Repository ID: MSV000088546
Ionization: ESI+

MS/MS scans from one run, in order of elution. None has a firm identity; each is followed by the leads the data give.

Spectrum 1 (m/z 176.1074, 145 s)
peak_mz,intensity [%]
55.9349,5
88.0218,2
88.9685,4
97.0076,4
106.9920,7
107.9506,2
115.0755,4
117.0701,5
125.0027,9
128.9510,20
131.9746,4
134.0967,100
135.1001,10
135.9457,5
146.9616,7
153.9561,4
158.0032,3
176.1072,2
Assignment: Mass differences fit C2H2O to 134.0967. Fragment formulas: 134.0967 C9H12N+, 117.0701 C9H9+. Ion formula probably C11H14NO+.

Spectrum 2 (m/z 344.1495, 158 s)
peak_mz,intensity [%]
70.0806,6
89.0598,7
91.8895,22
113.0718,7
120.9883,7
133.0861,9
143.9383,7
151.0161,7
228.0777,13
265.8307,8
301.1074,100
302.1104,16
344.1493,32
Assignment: Ion formula probably C19H22NO5+.

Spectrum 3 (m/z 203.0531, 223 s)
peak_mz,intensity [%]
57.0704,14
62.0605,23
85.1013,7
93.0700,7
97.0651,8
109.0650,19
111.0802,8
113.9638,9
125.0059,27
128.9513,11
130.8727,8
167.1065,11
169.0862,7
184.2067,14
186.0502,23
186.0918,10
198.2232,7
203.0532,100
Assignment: Mass differences fit C6H6 to 125.0059. [M+H]+ of C12H10OS, probably Diphenylsulfoxide, [O-][S+](c1ccccc1)c1ccccc1.

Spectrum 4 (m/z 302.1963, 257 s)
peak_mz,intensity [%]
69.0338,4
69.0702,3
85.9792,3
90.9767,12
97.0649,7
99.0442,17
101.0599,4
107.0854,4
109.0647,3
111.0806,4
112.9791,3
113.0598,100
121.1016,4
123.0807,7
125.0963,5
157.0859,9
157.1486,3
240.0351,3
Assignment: Ion C15H28NO5+, likely [M+NH4]+ of C15H24O5; structure open.

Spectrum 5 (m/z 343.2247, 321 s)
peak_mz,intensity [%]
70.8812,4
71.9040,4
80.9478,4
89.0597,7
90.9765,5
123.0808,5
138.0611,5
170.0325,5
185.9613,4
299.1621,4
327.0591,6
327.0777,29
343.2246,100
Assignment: Low-mass fragments fit 123.0808 C8H11O+, 89.0597 C4H9O2+. Possible markers: 89.0597 (polyethylene glycol unit).
